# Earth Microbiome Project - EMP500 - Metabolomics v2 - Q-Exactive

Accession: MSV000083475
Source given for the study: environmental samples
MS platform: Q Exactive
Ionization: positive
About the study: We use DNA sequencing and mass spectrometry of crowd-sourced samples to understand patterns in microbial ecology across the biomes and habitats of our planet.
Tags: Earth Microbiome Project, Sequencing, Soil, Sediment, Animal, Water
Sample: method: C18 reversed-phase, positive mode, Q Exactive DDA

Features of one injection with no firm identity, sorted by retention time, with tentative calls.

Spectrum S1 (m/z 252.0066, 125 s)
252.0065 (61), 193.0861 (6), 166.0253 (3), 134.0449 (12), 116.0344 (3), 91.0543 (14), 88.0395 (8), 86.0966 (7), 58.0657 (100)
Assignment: No confident match or formula.

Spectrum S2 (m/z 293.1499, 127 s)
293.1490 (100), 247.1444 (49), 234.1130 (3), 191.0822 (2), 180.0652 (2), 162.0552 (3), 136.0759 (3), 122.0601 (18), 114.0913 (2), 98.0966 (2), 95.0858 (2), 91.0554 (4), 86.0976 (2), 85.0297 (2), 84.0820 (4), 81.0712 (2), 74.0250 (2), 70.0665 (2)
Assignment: Ion C15H21N2O4+, likely [M+H]+ of C15H20N2O4; structure open. Likely class: Carboxylic acids and derivatives. (p = 0.90).
Annotated peaks: m/z 95.0858 C7H11+ | m/z 122.0601 C7H8NO+ | m/z 136.0759 C8H10NO+ | m/z 162.0552 C9H8NO2+ | m/z 234.1130 C13H16NO3+ | m/z 247.1444 C14H19N2O2+ | m/z 293.1490 precursor

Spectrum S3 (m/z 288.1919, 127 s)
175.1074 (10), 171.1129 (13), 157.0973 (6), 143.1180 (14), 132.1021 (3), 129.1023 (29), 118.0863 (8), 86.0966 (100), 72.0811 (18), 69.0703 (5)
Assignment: Tentatively Ile-Gly-Val, CCC(C)C(N)C(=O)NCC(=O)NC(C(=O)O)C(C)C or a related isomer (C13H25N3O4, [M+H]+). Likely class: Polypeptides. (p = 0.57).
Annotated peaks: m/z 69.0703 C5H9+ | m/z 72.0811 C4H10N+ | m/z 86.0966 C5H12N+ | m/z 118.0863 C5H12NO2+ | m/z 129.1023 C6H13N2O+ | m/z 143.1180 C7H15N2O+ | m/z 157.0973 C7H13N2O2+ | m/z 171.1129 C8H15N2O2+ | m/z 175.1074 C7H15N2O3+
Possible structures for C13H25N3O4 [M+H]+ (probability): Ile-Gly-Val, CCC(C)C(N)C(=O)NCC(=O)NC(C(=O)O)C(C)C (0.57) | Leu-Gly-Val, CC(C)CC(N)C(=O)NCC(=O)NC(C(=O)O)C(C)C (0.06) | not listed (0.37)

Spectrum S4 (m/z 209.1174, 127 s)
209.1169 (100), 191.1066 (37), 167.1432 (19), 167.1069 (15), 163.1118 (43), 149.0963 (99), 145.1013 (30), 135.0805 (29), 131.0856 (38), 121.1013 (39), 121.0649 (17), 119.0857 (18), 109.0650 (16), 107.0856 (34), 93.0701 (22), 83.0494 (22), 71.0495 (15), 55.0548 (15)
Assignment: Tentatively 12-hydroxyjasmonic acid, O=C(O)CC1CCC(=O)C1CC=CCCO or a related isomer (C12H18O4, [M+H-H2O]+). (p = 0.62).
Annotated peaks: m/z 55.0548 C4H7+ | m/z 71.0495 C4H7O+ | m/z 83.0494 C5H7O+ | m/z 93.0701 C7H9+ | m/z 107.0856 C8H11+ | m/z 109.0650 C7H9O+ | m/z 119.0857 C9H11+ | m/z 121.0649 C8H9O+ | m/z 135.0805 C9H11O+ | m/z 149.0963 C10H13O+ | m/z 163.1118 C11H15O+ | m/z 167.1069 C10H15O2+ | m/z 191.1066 C12H15O2+ | m/z 209.1169 precursor
Possible structures for C12H18O4 [M+H-H2O]+ (probability): 12-hydroxyjasmonic acid, O=C(O)CC1CCC(=O)C1CC=CCCO (0.17) | 4'-hydroxyjasmonic acid, CC(O)C=CCC1C(=O)CCC1CC(=O)O (0.06) | not listed (0.77)

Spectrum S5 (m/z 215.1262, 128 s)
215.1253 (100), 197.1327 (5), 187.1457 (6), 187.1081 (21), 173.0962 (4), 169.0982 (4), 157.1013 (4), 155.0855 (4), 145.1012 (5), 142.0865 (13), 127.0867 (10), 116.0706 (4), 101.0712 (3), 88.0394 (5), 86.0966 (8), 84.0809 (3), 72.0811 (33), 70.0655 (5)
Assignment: Low-mass fragments fit 142.0865 C7H12NO2+, 86.0966 C5H12N+, 84.0809 C5H10N+, 72.0811 C4H10N+, 70.0655 C4H8N+. Possible markers: 86.0966 (leucine or isoleucine immonium).

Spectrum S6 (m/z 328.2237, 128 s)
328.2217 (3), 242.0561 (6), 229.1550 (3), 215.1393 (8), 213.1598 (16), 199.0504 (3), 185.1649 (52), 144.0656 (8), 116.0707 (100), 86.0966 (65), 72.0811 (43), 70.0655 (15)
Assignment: Tentatively Leu-Val-Pro, CC(C)CC(N)C(=O)NC(C(=O)N1CCCC1C(=O)O)C(C)C or a related isomer (C16H29N3O4, [M+H]+). Likely class: Carboxylic acids and derivatives. (p = 0.52).
Annotated peaks: m/z 70.0655 C4H8N+ | m/z 72.0811 C4H10N+ | m/z 86.0966 C5H12N+ | m/z 116.0707 C5H10NO2+ | m/z 144.0656 C6H10NO3+ | m/z 185.1649 C10H21N2O+ | m/z 213.1598 C11H21N2O2+ | m/z 215.1393 C10H19N2O3+ | m/z 328.2217 precursor
Possible structures for C16H29N3O4 [M+H]+ (probability): Ile-Val-Pro, CCC(C)C(N)C(=O)NC(C(=O)N1CCCC1C(=O)O)C(C)C (0.10) | Val-Ile-Pro, CCC(C)C(NC(=O)C(N)C(C)C)C(=O)N1CCCC1C(=O)O (0.08) | Leu-Val-Pro, CC(C)CC(N)C(=O)NC(C(=O)N1CCCC1C(=O)O)C(C)C (0.06) | Val-Leu-Pro, CC(C)CC(NC(=O)C(N)C(C)C)C(=O)N1CCCC1C(=O)O (0.04) | not listed (0.72)

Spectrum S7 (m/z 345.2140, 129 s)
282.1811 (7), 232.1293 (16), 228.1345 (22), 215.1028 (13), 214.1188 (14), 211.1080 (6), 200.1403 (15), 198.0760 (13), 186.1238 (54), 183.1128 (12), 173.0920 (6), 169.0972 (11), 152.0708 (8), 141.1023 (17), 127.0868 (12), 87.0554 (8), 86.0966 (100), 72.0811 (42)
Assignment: Tentatively Ile-Asn-Val, CCC(C)C(N)C(=O)NC(CC(N)=O)C(=O)NC(C(=O)O)C(C)C or a related isomer (C15H28N4O5, [M+H]+). Likely class: Polypeptides. (p = 0.52).
Annotated peaks: m/z 72.0811 C4H10N+ | m/z 86.0966 C5H12N+ | m/z 87.0554 C3H7N2O+ | m/z 127.0868 C6H11N2O+ | m/z 141.1023 C7H13N2O+ | m/z 152.0708 C8H10NO2+ | m/z 169.0972 C8H13N2O2+ | m/z 173.0920 C7H13N2O3+ | m/z 183.1128 C9H15N2O2+ | m/z 186.1238 C8H16N3O2+ | m/z 198.0760 C9H12NO4+ | m/z 200.1403 C9H18N3O2+ | m/z 211.1080 C10H15N2O3+ | m/z 214.1188 C9H16N3O3+ | m/z 215.1028 C9H15N2O4+ | m/z 228.1345 C10H18N3O3+ | m/z 232.1293 C9H18N3O4+ | m/z 282.1811 C14H24N3O3+
Possible structures for C15H28N4O5 [M+H]+ (probability): Ile-Asn-Val, CCC(C)C(N)C(=O)NC(CC(N)=O)C(=O)NC(C(=O)O)C(C)C (0.38) | Leu-Asn-Val, CC(C)CC(N)C(=O)NC(CC(N)=O)C(=O)NC(C(=O)O)C(C)C (0.07) | not listed (0.55)

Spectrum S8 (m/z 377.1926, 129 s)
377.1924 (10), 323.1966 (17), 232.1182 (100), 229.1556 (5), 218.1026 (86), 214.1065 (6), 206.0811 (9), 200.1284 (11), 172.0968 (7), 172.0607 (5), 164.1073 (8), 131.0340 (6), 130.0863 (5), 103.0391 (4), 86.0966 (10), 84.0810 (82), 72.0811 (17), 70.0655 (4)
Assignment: Formula candidates: C16H29N2O8+ (score 0.69, explains 88%); C17H33N2O3S2+ (score 0.18, explains 79%). The first would be C16H28N2O8 as [M+H]+. Assuming C16H29N2O8+: peaks explained: 232.1182 C10H18NO5+, 229.1556 C11H21N2O3+, 218.1026 C9H16NO5+, 214.1065 C10H16NO4+, 206.0811 C11H12NO3+, 200.1284 C10H18NO3+, 172.0968 C8H14NO3+, 172.0607 C7H10NO4+, 164.1073 C10H14NO+, 131.0340 C5H7O4+, 130.0863 C6H12NO2+, 86.0966 C5H12N+, 84.0810 C5H10N+, 72.0811 C4H10N+, 70.0655 C4H8N+.

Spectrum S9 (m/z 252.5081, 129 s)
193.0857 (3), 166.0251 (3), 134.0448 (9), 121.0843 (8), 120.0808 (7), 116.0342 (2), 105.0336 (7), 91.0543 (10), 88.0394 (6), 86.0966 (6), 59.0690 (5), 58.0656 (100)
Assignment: No confident match or formula.

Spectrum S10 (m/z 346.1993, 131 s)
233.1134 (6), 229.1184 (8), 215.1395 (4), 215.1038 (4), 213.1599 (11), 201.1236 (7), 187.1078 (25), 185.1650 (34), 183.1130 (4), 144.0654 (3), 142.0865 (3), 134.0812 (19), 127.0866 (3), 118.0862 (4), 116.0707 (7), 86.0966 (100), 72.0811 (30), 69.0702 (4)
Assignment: Low-mass fragments fit 134.0812 C5H12NO3+, 116.0707 C5H10NO2+, 86.0966 C5H12N+, 72.0811 C4H10N+. Possible markers: 86.0966 (leucine or isoleucine immonium).

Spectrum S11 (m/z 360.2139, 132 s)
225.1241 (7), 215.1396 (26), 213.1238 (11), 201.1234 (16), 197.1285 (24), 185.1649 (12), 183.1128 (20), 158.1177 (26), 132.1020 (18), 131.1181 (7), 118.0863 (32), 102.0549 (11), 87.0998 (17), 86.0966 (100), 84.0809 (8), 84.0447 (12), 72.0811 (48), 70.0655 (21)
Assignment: Tentatively Glu-Ile-Val, CCC(C)C(NC(=O)C(N)CCC(=O)O)C(=O)NC(C(=O)O)C(C)C or a related isomer (C16H29N3O6, [M+H]+). Likely class: Polypeptides. (p = 0.51).
Annotated peaks: m/z 70.0655 C4H8N+ | m/z 72.0811 C4H10N+ | m/z 84.0447 C4H6NO+ | m/z 84.0809 C5H10N+ | m/z 86.0966 C5H12N+ | m/z 102.0549 C4H8NO2+ | m/z 118.0863 C5H12NO2+ | m/z 131.1181 C6H15N2O+ | m/z 132.1020 C6H14NO2+ | m/z 158.1177 C8H16NO2+ | m/z 183.1128 C9H15N2O2+ | m/z 185.1649 C10H21N2O+ | m/z 197.1285 C10H17N2O2+ | m/z 201.1234 C9H17N2O3+ | m/z 213.1238 C10H17N2O3+ | m/z 215.1396 C10H19N2O3+ | m/z 225.1241 C11H17N2O3+
Possible structures for C16H29N3O6 [M+H]+ (probability): Glu-Ile-Val, CCC(C)C(NC(=O)C(N)CCC(=O)O)C(=O)NC(C(=O)O)C(C)C (0.34) | Glu-Leu-Val, CC(C)CC(NC(=O)C(N)CCC(=O)O)C(=O)NC(C(=O)O)C(C)C (0.09) | not listed (0.57)

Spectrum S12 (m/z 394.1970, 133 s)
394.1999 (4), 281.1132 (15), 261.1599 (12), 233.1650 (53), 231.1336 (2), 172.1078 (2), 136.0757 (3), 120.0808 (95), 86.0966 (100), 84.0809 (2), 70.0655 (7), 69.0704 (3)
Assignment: Tentatively Ile-Phe-Asp, CCC(C)C(N)C(=O)NC(Cc1ccccc1)C(=O)NC(CC(=O)O)C(=O)O or a related isomer (C19H27N3O6, [M+H]+). Likely class: Carboxylic acids and derivatives. (p = 0.52).
Annotated peaks: m/z 70.0655 C4H8N+ | m/z 86.0966 C5H12N+ | m/z 120.0808 C8H10N+ | m/z 233.1650 C14H21N2O+ | m/z 261.1599 C15H21N2O2+ | m/z 281.1132 C13H17N2O5+ | m/z 394.1999 precursor
Possible structures for C19H27N3O6 [M+H]+ (probability): Ile-Phe-Asp, CCC(C)C(N)C(=O)NC(Cc1ccccc1)C(=O)NC(CC(=O)O)C(=O)O (0.52) | Leu-Phe-Asp, CC(C)CC(N)C(=O)NC(Cc1ccccc1)C(=O)NC(CC(=O)O)C(=O)O (0.09) | not listed (0.39)

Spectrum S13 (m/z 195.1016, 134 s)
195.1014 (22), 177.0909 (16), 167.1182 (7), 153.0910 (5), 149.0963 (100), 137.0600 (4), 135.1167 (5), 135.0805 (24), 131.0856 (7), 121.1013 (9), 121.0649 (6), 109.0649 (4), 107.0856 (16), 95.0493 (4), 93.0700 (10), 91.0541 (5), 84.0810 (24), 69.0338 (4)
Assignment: Neutral losses: H2O to 177.0909, CH2O2 to 149.0963, C2H4O2 to 135.0805. Low-mass fragments fit 149.0963 C10H13O+, 135.0805 C9H11O+, 121.0649 C8H9O+, 107.0856 C8H11+, 93.0700 C7H9+, 84.0810 C5H10N+. Possible markers: 84.0810 (lysine or pipecolate immonium).

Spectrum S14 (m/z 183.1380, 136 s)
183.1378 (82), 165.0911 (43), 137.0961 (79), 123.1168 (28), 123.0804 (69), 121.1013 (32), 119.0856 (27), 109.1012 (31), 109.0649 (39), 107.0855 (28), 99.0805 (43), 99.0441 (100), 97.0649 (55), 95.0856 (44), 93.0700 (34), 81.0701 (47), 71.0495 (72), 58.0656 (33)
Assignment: Neutral losses: C2H6O to 137.0961, C2H4O2 to 123.1168. Low-mass fragments fit 137.0961 C9H13O+, 123.1168 C9H15+, 123.0804 C8H11O+, 109.1012 C8H13+, 109.0649 C7H9O+, 107.0855 C8H11+, 99.0805 C6H11O+, 99.0441 C5H7O2+, 97.0649 C6H9O+, 95.0856 C7H11+, 93.0700 C7H9+, 81.0701 C6H9+, 71.0495 C4H7O+.

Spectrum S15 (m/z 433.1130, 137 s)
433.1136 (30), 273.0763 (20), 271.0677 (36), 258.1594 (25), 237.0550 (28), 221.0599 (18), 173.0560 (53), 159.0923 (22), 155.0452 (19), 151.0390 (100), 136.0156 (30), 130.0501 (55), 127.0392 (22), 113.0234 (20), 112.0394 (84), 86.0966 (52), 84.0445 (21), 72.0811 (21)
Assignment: Low-mass fragments fit 173.0560 C6H9N2O4+, 155.0452 C6H7N2O3+, 130.0501 C5H8NO3+, 127.0392 C6H7O3+, 113.0234 C5H5O3+, 112.0394 C5H6NO2+, 86.0966 C5H12N+, 84.0445 C4H6NO+, 72.0811 C4H10N+. Possible markers: 86.0966 (leucine or isoleucine immonium), 84.0445 (glutamate or glutamine fragment).

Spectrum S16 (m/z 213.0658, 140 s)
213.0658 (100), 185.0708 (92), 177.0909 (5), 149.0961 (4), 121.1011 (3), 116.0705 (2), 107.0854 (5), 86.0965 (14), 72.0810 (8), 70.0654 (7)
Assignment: Ion formula probably C12H9N2O2+. This spectrum alone may not be enough to confirm it. (p = 0.60).
Annotated peaks: m/z 185.0708 C11H9N2O+ | m/z 213.0658 precursor
Possible structures for C12H8N2O2 [M+H]+ (probability): 9H-pyrido[3,4-b]indole-3-carboxylic acid, O=C(O)c1cc2c(cn1)[nH]c1ccccc12 (0.19) | 9H-Pyrido[3,4-b]indole-1-carboxylic acid, O=C(O)c1nccc2c1[nH]c1ccccc12 (0.03) | not listed (0.78)

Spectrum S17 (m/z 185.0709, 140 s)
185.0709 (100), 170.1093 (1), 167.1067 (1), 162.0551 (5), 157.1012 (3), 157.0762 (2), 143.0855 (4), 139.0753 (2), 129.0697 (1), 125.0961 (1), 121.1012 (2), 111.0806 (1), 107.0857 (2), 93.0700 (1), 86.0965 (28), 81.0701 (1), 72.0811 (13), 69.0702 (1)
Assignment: Composition C11H9N2O+; not identified further. May be an in-source fragment.

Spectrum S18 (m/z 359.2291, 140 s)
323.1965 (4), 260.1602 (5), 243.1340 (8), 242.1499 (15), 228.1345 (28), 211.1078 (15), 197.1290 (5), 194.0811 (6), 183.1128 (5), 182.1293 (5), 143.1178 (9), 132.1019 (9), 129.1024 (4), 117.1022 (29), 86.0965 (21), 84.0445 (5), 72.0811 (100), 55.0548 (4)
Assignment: Tentatively Leu-Gln-Val, CC(C)CC(N)C(=O)NC(CCC(N)=O)C(=O)NC(C(=O)O)C(C)C or a related isomer (C16H30N4O5, [M+H]+). (p = 0.52).
Annotated peaks: m/z 72.0811 C4H10N+ | m/z 84.0445 C4H6NO+ | m/z 86.0965 C5H12N+ | m/z 117.1022 C5H13N2O+ | m/z 132.1019 C6H14NO2+ | m/z 143.1178 C7H15N2O+ | m/z 182.1293 C9H16N3O+ | m/z 183.1128 C9H15N2O2+ | m/z 194.0811 C10H12NO3+ | m/z 197.1290 C10H17N2O2+ | m/z 211.1078 C10H15N2O3+ | m/z 228.1345 C10H18N3O3+ | m/z 242.1499 C11H20N3O3+ | m/z 243.1340 C11H19N2O4+ | m/z 260.1602 C11H22N3O4+
Possible structures for C16H30N4O5 [M+H]+ (probability): Leu-Gln-Val, CC(C)CC(N)C(=O)NC(CCC(N)=O)C(=O)NC(C(=O)O)C(C)C (0.05) | Val-Gln-Ile, CCC(C)C(NC(=O)C(CCC(N)=O)NC(=O)C(N)C(C)C)C(=O)O (0.05) | Val-Gln-Leu, CC(C)CC(NC(=O)C(CCC(N)=O)NC(=O)C(N)C(C)C)C(=O)O (0.04) | not listed (0.86)

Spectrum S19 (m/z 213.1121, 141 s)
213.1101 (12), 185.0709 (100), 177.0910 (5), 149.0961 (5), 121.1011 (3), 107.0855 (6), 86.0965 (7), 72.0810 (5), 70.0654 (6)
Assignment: Composition C11H17O4+; not identified further. A better scan would help confirm this.

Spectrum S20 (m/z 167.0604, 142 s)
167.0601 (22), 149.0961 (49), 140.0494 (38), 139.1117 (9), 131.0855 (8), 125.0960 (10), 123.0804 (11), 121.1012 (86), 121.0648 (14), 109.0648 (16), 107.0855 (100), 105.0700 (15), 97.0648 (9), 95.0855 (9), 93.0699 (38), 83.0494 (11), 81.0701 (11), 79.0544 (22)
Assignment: Ion formula probably C11H7N2+. May be an in-source fragment. Much of the strong signal is not assigned to this ion.

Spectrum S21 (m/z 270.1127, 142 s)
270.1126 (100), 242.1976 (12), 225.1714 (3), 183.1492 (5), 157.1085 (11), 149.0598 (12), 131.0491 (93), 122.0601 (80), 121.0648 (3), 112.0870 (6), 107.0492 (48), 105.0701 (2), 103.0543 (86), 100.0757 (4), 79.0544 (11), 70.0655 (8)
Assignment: Ion formula probably C16H16NO3+. This ion alone may not settle the call. (p = 0.75).
Annotated peaks: m/z 70.0655 C4H8N+ | m/z 79.0544 C6H7+ | m/z 100.0757 C5H10NO+ | m/z 103.0543 C8H7+ | m/z 107.0492 C7H7O+ | m/z 122.0601 C7H8NO+ | m/z 131.0491 C9H7O+ | m/z 149.0598 C9H9O2+ | m/z 270.1126 precursor

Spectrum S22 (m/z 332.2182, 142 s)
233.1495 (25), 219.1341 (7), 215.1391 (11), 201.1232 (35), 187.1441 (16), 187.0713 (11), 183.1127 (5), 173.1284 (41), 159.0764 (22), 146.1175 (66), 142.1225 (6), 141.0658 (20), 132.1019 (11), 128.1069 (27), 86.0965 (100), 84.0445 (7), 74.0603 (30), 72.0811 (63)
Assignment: Ion C15H30N3O5+, likely [M+H]+ of C15H29N3O5; structure open. (p = 0.96).
Annotated peaks: m/z 72.0811 C4H10N+ | m/z 74.0603 C3H8NO+ | m/z 84.0445 C4H6NO+ | m/z 86.0965 C5H12N+ | m/z 128.1069 C7H14NO+ | m/z 132.1019 C6H14NO2+ | m/z 141.0658 C6H9N2O2+ | m/z 142.1225 C8H16NO+ | m/z 146.1175 C7H16NO2+ | m/z 159.0764 C6H11N2O3+ | m/z 173.1284 C8H17N2O2+ | m/z 183.1127 C9H15N2O2+ | m/z 187.0713 C7H11N2O4+ | m/z 187.1441 C9H19N2O2+ | m/z 201.1232 C9H17N2O3+ | m/z 215.1391 C10H19N2O3+ | m/z 219.1341 C9H19N2O4+ | m/z 233.1495 C10H21N2O4+
Possible structures for C15H29N3O5 [M+H]+ (probability): Leu-Thr-Val, CC(C)CC(N)C(=O)NC(C(=O)NC(C(=O)O)C(C)C)C(C)O (0.07) | Val-Thr-Leu, CC(C)CC(NC(=O)C(NC(=O)C(N)C(C)C)C(C)O)C(=O)O (0.07) | not listed (0.86)

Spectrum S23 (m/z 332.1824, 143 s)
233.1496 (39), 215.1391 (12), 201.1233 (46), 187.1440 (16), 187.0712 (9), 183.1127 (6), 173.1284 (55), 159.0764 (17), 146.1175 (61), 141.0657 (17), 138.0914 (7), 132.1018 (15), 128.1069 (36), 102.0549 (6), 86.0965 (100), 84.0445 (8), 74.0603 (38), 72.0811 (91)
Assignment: Ion formula probably C14H26N3O6+. (p = 0.54).
Annotated peaks: m/z 72.0811 C4H10N+ | m/z 74.0603 C3H8NO+ | m/z 84.0445 C4H6NO+ | m/z 86.0965 C5H12N+ | m/z 102.0549 C4H8NO2+ | m/z 128.1069 C7H14NO+ | m/z 132.1018 C6H14NO2+ | m/z 138.0914 C8H12NO+ | m/z 141.0657 C6H9N2O2+ | m/z 146.1175 C7H16NO2+ | m/z 159.0764 C6H11N2O3+ | m/z 173.1284 C8H17N2O2+ | m/z 183.1127 C9H15N2O2+ | m/z 187.0712 C7H11N2O4+ | m/z 187.1440 C9H19N2O2+ | m/z 201.1233 C9H17N2O3+ | m/z 215.1391 C10H19N2O3+ | m/z 233.1496 C10H21N2O4+

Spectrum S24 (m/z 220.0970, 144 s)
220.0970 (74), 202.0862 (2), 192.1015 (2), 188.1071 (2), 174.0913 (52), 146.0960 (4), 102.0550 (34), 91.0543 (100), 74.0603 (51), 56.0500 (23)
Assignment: [M+H-H2O]+ of C12H15NO4, probably phenylacetylthreonine, CC(O)C(NC(=O)Cc1ccccc1)C(=O)O. Likely class: Carboxylic acids and derivatives. (p = 0.83).
Annotated peaks: m/z 56.0500 C3H6N+ | m/z 74.0603 C3H8NO+ | m/z 91.0543 C7H7+ benzyl/tropylium | m/z 102.0550 C4H8NO2+ | m/z 146.0960 C10H12N+ | m/z 174.0913 C11H12NO+ | m/z 220.0970 precursor
Possible structures for C12H15NO4 [M+H-H2O]+ (probability): phenylacetylthreonine, CC(O)C(NC(=O)Cc1ccccc1)C(=O)O (0.83) | not listed (0.17)

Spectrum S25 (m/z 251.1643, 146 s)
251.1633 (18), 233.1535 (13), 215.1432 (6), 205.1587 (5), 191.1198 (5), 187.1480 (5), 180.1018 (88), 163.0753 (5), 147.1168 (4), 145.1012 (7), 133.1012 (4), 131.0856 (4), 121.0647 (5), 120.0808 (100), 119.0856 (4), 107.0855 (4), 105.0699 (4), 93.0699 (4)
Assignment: Neutral losses: H2O to 233.1535. Low-mass fragments fit 121.0647 C8H9O+.
